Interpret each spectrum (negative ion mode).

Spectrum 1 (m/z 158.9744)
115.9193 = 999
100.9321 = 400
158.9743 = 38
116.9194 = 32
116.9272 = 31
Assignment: Reads as inorganic or metal-containing ion. Eluted at 1674 s. CE 21.5.

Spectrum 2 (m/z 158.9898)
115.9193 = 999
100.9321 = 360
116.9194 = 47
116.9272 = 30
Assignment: Reads as inorganic or metal-containing ion. The spectrum may be mixed. Eluted at 1675 s. CE 21.5.

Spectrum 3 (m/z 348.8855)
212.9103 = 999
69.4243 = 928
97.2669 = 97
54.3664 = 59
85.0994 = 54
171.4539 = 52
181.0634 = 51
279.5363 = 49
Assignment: Reads as inorganic or metal-containing ion. This scan alone may not settle the call. Eluted at 1675 s. CE 21.5.

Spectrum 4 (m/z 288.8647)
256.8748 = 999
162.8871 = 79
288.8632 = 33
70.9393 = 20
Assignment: Reads as inorganic or metal-containing ion. This scan alone may not settle the call. Eluted at 1675 s. CE 21.5.

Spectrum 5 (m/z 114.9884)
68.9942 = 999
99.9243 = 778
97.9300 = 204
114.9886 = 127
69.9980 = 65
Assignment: Reads as inorganic or metal-containing ion. This scan alone may not settle the call. The spectrum may be mixed. Eluted at 1676 s. CE 21.5.

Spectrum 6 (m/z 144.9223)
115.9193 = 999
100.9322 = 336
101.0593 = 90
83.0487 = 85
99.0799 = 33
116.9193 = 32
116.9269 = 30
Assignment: Reads as inorganic or metal-containing ion. Eluted at 1677 s. CE 21.5.

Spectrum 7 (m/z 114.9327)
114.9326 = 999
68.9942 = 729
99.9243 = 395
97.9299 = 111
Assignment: Reads as inorganic or metal-containing ion. This scan alone may not settle the call. The spectrum may be mixed. Eluted at 1677 s. CE 21.5.

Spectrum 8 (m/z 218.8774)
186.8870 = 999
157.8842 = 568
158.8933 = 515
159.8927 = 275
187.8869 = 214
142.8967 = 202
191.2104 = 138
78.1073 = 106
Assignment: Reads as inorganic or metal-containing ion. Eluted at 1678 s. CE 21.5.

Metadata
Species: Solanum lycopersicum
Acquired on: Thermo Q Exactive Plus Orbitrap
Material: roots
Extract: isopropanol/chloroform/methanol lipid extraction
Method: C30 reversed phase, negative mode
Strain: Moneymaker
Treatment: hypoxia (48 h waterlogging)
This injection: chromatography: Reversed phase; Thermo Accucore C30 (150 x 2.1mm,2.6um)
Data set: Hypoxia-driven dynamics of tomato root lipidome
